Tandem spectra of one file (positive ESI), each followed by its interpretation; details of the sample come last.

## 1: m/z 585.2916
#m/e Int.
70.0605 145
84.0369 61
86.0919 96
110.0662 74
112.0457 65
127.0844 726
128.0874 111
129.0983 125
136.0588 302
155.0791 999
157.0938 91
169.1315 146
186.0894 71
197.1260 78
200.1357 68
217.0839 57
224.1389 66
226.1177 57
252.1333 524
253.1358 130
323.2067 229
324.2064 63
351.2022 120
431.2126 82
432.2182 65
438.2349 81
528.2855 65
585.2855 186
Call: Ion C25H41N6O10+, likely [M+H]+ of C25H40N6O10; structure open. Confidence 0.71. RT 2.9 min.
Candidates for C25H40N6O10 [M+H]+, with the chance of each: 18% CC(C)C(NC(=O)C1CCCN1C(=O)C1CCCN1C(=O)CN)C(=O)NC(CO)C(=O)NC(CCC(=O)O)C(=O)O (in silico); 82% something else
Peak formulas, by exact mass: 155.0791: C5H9N5O+•; 217.0839: C9H9N6O+; 224.1389: C11H18N3O2+; 226.1177: C10H16N3O3+; 252.1333: C12H18N3O3+; 324.2064: C20H26N3O+; 431.2126: C18H31N4O8+; 585.2855: C25H41N6O10+ precursor

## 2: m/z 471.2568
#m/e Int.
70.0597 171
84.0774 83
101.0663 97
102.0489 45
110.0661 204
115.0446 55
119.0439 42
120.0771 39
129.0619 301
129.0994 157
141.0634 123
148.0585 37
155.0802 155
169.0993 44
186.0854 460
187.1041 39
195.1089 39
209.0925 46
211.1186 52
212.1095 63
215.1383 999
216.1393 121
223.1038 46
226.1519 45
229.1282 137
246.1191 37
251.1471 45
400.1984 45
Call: Ion C20H35N6O7+, likely [M+H]+ of C20H34N6O7; structure open. Confidence 0.75. RT 2.9 min.
Peak formulas, by exact mass: 209.0925: C10H13N2O3+; 215.1383: C10H19N2O3+; 223.1038: C6H15N4O5+; 226.1519: C6H20N5O4+; 229.1282: C9H17N4O3+; 400.1984: C20H26N5O4+ loss of H9NO3

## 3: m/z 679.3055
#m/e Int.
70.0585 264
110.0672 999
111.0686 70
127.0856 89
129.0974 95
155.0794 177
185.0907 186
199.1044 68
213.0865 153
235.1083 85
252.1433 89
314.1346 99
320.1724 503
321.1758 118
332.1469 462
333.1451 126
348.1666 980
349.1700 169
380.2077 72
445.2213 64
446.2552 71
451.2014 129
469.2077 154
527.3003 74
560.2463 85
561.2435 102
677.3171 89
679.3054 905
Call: Best ion formula, uncertain: C29H43N8O11+. Confidence 0.65. RT 3.0 min.
Candidates for C29H42N8O11 [M+H]+, with the chance of each: 11% CC(C)C(NC(=O)C1CCC(=O)N1)C(=O)NC(Cc1cnc[nH]1)C(=O)N1CCCC1C(=O)NC(CC(=O)O)C(=O)NC(C(=O)O)C(C)O (in silico); 89% something else
Peak formulas, by exact mass: 127.0856: C6H11N2O+; 235.1083: C12H15N2O3+; 320.1724: C15H22N5O3+; 527.3003: C27H39N6O5+; 560.2463: C25H34N7O8+; 679.3054: C29H43N8O11+ precursor

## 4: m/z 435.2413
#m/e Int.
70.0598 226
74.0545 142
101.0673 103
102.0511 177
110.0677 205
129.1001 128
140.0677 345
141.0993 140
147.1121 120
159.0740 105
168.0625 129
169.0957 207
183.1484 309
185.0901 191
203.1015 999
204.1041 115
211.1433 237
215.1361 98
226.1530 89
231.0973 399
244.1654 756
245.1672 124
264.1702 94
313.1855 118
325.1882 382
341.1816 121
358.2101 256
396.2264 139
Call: Reads as magnesium adduct ion (MgC15H38N3O8Na+). Confidence 0.59. RT 3.0 min.

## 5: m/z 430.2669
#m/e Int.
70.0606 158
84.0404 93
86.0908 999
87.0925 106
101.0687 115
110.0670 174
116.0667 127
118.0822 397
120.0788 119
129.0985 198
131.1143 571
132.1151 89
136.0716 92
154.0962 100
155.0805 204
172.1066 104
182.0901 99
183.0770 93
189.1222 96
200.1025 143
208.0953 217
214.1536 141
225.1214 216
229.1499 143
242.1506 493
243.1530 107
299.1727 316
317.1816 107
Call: Best ion formula, uncertain: C19H36N5O6+. RT 3.1 min.

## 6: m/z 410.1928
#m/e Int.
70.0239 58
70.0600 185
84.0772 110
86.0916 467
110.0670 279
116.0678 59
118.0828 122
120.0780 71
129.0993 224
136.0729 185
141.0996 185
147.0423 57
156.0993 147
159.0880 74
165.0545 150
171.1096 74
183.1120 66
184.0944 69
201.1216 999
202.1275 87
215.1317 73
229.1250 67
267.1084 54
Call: The ion is C19H28N3O7+. This scan alone may not settle the call. RT 3.3 min.

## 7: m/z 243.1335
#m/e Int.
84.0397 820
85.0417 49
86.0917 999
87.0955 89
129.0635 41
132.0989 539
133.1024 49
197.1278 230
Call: Best ion formula, uncertain: C11H19N2O4+. This scan alone may not settle the call. Much of the strong signal is not assigned to this ion. RT 3.3 min.

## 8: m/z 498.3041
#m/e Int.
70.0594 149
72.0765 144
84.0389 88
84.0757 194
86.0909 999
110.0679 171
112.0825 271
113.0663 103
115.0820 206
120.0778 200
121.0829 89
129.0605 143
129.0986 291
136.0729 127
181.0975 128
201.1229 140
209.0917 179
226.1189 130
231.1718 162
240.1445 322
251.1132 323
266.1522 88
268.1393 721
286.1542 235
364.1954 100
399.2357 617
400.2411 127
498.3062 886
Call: Ion C22H40N7O6+, likely [M+H]+ of C22H39N7O6; structure open. Confidence 0.92. RT 3.5 min.
Candidates for C22H39N7O6 [M+H]+, with the chance of each: 12% CC(C)CC(NC(=O)C(CCCNC(=N)N)NC(=O)C1CCC(=O)N1)C(=O)NC(C(=O)O)C(C)C (in silico); 5% CCC(C)C(NC(=O)C(CCCNC(=N)N)NC(=O)C1CCC(=O)N1)C(=O)NC(C(=O)O)C(C)C (in silico); 83% something else
Peak formulas, by exact mass: 181.0975: C9H13N2O2+; 201.1229: C9H17N2O3+; 209.0917: C10H13N2O3+; 226.1189: C10H16N3O3+; 231.1718: C14H21N3+•; 251.1132: C11H15N4O3+; 268.1393: C11H18N5O3+; 399.2357: C17H31N6O5+ loss of C5H9NO; 498.3062: C22H40N7O6+ precursor

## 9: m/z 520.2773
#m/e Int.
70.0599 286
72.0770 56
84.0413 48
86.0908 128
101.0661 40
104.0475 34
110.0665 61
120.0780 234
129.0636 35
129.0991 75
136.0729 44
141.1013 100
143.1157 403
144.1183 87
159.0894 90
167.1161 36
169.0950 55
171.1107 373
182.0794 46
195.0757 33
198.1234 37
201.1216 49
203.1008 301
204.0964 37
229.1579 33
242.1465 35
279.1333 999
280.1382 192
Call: Ion C25H38N5O7+, likely [M+H]+ of C25H37N5O7; structure open. Confidence 0.72. RT 3.5 min.
Peak formulas, by exact mass: 141.1013: C7H13N2O+; 279.1333: C14H19N2O4+

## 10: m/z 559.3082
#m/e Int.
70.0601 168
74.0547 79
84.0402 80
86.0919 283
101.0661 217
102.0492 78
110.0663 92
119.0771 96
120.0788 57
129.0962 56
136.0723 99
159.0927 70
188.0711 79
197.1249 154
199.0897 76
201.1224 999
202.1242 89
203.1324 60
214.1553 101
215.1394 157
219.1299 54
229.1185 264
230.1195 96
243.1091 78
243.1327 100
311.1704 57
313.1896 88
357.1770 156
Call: Ion C24H43N6O9+, likely [M+H]+ of C24H42N6O9; structure open. Confidence 0.71. RT 3.6 min.
Peak formulas, by exact mass: 136.0723: C3H10N3O3+; 188.0711: C11H10NO2+; 197.1249: C5H17N4O4+; 201.1224: C9H17N2O3+; 214.1553: C10H20N3O2+; 215.1394: C10H19N2O3+; 243.1091: C9H15N4O4+; 243.1327: C11H19N2O4+; 357.1770: C15H25N4O6+

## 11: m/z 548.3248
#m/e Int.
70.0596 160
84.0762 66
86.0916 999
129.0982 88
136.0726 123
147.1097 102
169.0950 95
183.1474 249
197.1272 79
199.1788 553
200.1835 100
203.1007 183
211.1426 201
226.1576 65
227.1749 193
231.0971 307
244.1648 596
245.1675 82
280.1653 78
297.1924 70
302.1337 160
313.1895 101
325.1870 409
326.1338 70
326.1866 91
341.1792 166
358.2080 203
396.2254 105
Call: Best ion formula, uncertain: C27H50NO8S+. This spectrum alone may not be enough to confirm it. Much of the strong signal is not assigned to this ion. RT 3.7 min.

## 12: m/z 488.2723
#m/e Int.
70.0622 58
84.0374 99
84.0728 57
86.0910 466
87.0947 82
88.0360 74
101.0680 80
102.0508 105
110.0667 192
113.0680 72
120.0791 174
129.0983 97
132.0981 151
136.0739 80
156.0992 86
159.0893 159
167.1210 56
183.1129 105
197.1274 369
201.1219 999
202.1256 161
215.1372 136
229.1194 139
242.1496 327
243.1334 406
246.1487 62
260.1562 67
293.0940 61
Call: Ion C21H38N5O8+, likely [M+H]+ of C21H37N5O8; structure open. Confidence 0.89. RT 3.8 min.
Peak formulas, by exact mass: 183.1129: C9H15N2O2+; 197.1274: C10H17N2O2+; 229.1194: C10H17N2O4+; 242.1496: C11H20N3O3+; 243.1334: C11H19N2O4+; 246.1487: C15H20NO2+

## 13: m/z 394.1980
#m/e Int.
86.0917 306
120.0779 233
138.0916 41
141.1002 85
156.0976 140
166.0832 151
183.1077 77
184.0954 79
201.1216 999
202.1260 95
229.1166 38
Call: [M+H]+ of C19H27N3O6; a weak lead is Asp-Ile-Phe, CCC(C)C(NC(=O)C(N)CC(=O)O)C(=O)NC(Cc1ccccc1)C(=O)O or something close to it. Confidence 0.52. RT 4.0 min.
Candidates for C19H27N3O6 [M+H]+, with the chance of each: 52% Asp-Ile-Phe, CCC(C)C(NC(=O)C(N)CC(=O)O)C(=O)NC(Cc1ccccc1)C(=O)O; 7% Asp-Leu-Phe, CC(C)CC(NC(=O)C(N)CC(=O)O)C(=O)NC(Cc1ccccc1)C(=O)O; 41% something else
Peak formulas, by exact mass: 138.0916: C8H12NO+; 184.0954: C9H14NO3+; 201.1216: C9H17N2O3+

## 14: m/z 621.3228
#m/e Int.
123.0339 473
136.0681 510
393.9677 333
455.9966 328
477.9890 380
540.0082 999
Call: Best ion formula, uncertain: C29H45N6O9+. This scan alone may not settle the call. Much of the strong signal is not assigned to this ion. RT 7.0 min.

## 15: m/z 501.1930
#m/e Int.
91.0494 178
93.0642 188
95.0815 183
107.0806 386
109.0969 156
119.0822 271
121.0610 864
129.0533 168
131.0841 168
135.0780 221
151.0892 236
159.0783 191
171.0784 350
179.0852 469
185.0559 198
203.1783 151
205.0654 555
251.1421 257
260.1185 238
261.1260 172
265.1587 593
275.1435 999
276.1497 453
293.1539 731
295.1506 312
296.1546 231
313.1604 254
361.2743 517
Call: [M+H]+ of C25H31F3O5S, probably Fluticasone propionate, CCC(=O)OC1(C(=O)SCF)C(C)CC2C3CC(F)C4=CC(=O)C=CC4(C)C3(F)C(O)CC21C. Confidence 0.84. RT 7.4 min.
Candidates for C25H31F3O5S [M+H]+, with the chance of each: 84% Fluticasone propionate, CCC(=O)OC1(C(=O)SCF)C(C)CC2C3CC(F)C4=CC(=O)C=CC4(C)C3(F)C(O)CC21C; 4% CC1CC2C3CC(F)C4=CC(=O)C=CC4(C)C3(F)C(O)CC2(C)C1(CC(=O)CO)C(=O)SCF; 12% something else
Peak formulas, by exact mass: 129.0533: C6H9O3+; 185.0559: C10H8F3+; 203.1783: C15H23+; 261.1260: C19H17O+

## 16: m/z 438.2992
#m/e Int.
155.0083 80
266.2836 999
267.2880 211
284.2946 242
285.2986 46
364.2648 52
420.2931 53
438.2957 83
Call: Tentatively the lipid LPE O-16:1 (C21H44NO6P, [M+H]+). This ion alone may not settle the call. Confidence 0.56. RT 7.9 min.
Peak formulas, by exact mass: 266.2836: C18H36N+; 284.2946: C18H38NO+; 438.2957: C21H45NO6P+ precursor

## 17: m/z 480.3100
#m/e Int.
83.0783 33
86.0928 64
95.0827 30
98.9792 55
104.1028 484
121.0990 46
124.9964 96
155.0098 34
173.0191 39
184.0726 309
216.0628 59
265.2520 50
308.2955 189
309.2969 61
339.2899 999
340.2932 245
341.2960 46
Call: The ion is C23H47NO7P+. Class: Glycerophospholipids. This scan alone may not settle the call. Confidence 0.98. RT 7.9 min.
Peak formulas, by exact mass: 184.0726: C5H15NO4P+; 216.0628: C5H15NO6P+; 265.2520: C18H33O+; 308.2955: C20H38NO+; 339.2899: C21H39O3+

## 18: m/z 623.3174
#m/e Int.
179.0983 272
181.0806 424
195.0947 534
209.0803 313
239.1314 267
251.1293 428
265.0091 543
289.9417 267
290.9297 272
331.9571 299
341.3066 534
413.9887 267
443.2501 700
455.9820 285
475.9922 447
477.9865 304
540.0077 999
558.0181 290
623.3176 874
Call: Best ion formula, uncertain: C27H53NaO12P+. This scan alone may not settle the call. RT 8.4 min.

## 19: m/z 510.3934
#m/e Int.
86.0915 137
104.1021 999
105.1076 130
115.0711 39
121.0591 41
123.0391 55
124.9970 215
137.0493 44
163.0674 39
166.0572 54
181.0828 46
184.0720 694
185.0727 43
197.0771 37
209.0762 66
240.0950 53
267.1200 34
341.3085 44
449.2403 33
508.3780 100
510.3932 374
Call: The ion is C26H57NO6P+. This scan alone may not settle the call. Much of the strong signal is not assigned to this ion. RT 8.7 min.

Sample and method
Species: Homo sapiens
MS platform: maXis
Preparation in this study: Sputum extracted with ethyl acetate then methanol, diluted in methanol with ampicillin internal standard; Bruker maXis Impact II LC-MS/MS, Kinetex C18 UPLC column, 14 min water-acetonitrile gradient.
Run details: extract: ethyl acetate and methanol; clinical group: cystic fibrosis; material: sputum; method: Bruker maXis Impact II, C18 reversed-phase LC-MS/MS
Data set: Longitudinal CF Sputum Samples
Tags: Cystic Fibrosis
